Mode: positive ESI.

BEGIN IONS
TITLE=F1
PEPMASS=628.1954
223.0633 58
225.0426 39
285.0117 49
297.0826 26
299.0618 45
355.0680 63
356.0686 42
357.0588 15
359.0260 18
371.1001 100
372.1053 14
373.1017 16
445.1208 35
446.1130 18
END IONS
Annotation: Reads as siloxane background ion. A better scan would help confirm this. Confidence 0.93. It comes off at 8.8 min.

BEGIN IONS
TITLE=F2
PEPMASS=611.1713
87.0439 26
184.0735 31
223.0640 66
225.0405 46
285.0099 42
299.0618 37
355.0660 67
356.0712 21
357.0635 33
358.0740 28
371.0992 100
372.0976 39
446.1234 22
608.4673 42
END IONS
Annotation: By mass alone: 87.0439 C4H7O2+. It comes off at 8.9 min.

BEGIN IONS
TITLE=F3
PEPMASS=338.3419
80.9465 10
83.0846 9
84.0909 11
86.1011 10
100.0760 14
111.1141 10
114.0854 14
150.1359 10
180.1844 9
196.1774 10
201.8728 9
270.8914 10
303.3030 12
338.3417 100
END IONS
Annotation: Tentative composition C22H44NO+. It comes off at 9.0 min.

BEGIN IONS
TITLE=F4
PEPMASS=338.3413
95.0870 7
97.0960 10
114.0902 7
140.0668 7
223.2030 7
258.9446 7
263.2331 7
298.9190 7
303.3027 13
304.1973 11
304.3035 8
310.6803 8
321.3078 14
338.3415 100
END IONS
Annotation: The ion is C22H44NO+. A better scan would help confirm this. It comes off at 9.0 min.

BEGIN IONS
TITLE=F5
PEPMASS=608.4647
87.0111 5
104.0921 6
104.1092 30
124.9914 7
184.0741 95
296.9349 6
396.3114 7
402.7617 5
425.3973 12 C27H53O3+
427.1091 6
452.6507 7
591.4703 7
605.4089 5
608.4683 100 C32H67NO7P+ (precursor)
END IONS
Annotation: Ion C32H67NO7P+, likely [M+H]+ of C32H66NO7P; structure open. Likely class: Glycerophospholipids. Confidence 0.98. It comes off at 9.1 min.

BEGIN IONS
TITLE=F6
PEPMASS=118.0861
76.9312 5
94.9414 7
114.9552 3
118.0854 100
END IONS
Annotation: The ion is C5H12NO2+. It comes off at 9.1 min.

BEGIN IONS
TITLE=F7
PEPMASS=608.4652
88.0375 3
99.0777 3
184.0727 45 C5H15NO4P+
190.8999 4
255.9858 3
299.8081 3
359.9696 3
382.7565 3
425.4046 3
439.7038 3
466.8350 3
545.8263 3
565.4609 3 C31H66O6P+ loss of HNCO
608.4600 100 C32H67NO7P+ (precursor)
END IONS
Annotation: Likely the lipid PC O-24:0 (C32H66NO7P, [M+H]+). Confidence 0.74. It comes off at 9.1 min.

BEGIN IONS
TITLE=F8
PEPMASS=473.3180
142.0633 9
184.8880 8
212.9216 9
229.0845 9
230.0014 9
249.0724 13
286.8225 8
305.1320 34 C17H22O3P+
361.1943 100 C21H30O3P+
362.1933 11
417.2522 48 C25H38O3P+ loss of C4H8
427.1947 10
471.3184 36
473.3135 46 C29H46O3P+ (precursor)
END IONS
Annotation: Ion C29H46O3P+, likely [M+H]+ of C29H45O3P; structure open. Likely class: Benzene and substituted derivatives. A better scan would help confirm this. Confidence 0.88. It comes off at 9.2 min.
Candidates for C29H45O3P [M+H]+, with the chance of each: CC(C)(C)c1ccc(OP(C)(=O)Oc2ccc(C(C)(C)C)cc2C(C)(C)C)c(C(C)(C)C)c1 (0.22) | bis(2,4-ditert-butylphenyl) methyl phosphite, COP(Oc1ccc(C(C)(C)C)cc1C(C)(C)C)Oc1ccc(C(C)(C)C)cc1C(C)(C)C (0.12) | Cc1cc(C(C)(C)C)c(OP(O)Oc2ccc(C(C)(C)C)cc2C(C)(C)C)c(C(C)(C)C)c1 (0.10) | none of these (0.56)

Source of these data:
Organism: Mus musculus
MS platform: Bruker impact HD (Q-TOF)
Preparation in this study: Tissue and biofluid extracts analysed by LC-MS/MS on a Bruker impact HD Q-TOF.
Treatment: poly(I:C) (maternal immune stimulation)
Time: embryonic day 17.5
Dataset: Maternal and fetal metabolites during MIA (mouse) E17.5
